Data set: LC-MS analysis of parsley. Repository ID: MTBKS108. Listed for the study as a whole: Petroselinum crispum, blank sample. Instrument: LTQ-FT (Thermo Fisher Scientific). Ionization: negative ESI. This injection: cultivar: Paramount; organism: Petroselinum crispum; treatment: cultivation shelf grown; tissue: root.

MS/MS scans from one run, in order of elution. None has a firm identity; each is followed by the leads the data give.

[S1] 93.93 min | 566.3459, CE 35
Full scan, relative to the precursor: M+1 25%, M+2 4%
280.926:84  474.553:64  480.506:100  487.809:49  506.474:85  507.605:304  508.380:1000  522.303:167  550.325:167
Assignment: Best ion formula, uncertain: C27H53NO9P-. A better scan would help confirm this. Much of the strong signal is not assigned to this ion.

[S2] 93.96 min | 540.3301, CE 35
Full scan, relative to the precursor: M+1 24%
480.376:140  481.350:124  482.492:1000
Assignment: Best ion formula, uncertain: C25H51NO9P-. Much of the strong signal is not assigned to this ion.

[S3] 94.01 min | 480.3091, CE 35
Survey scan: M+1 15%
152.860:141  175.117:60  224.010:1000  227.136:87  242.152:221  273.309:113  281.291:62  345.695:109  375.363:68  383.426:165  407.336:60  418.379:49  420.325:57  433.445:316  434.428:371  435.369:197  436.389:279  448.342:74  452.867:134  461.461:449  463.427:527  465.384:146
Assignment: Best ion formula, uncertain: C23H47NO7P-. Another ion of the same compound would help confirm this. Much of the strong signal is not assigned to this ion.

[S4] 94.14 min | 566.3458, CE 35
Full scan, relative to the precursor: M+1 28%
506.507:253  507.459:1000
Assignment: Best ion formula, uncertain: C27H53NO9P-. Much of the strong signal is not assigned to this ion.

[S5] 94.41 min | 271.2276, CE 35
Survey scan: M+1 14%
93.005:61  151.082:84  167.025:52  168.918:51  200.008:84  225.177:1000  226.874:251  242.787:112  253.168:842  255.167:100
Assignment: Best ion formula, uncertain: C16H31O3-. Much of the strong signal is not assigned to this ion.

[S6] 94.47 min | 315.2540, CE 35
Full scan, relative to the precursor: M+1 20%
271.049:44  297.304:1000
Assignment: Best ion formula, uncertain: C18H35O4-. Much of the strong signal is not assigned to this ion.

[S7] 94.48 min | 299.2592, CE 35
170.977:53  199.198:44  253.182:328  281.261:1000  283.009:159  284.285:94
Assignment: Best ion formula, uncertain: C18H35O3-. Much of the strong signal is not assigned to this ion.

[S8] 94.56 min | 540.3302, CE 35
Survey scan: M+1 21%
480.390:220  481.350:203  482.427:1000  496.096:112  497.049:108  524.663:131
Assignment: Best ion formula, uncertain: C25H51NO9P-. Much of the strong signal is not assigned to this ion.
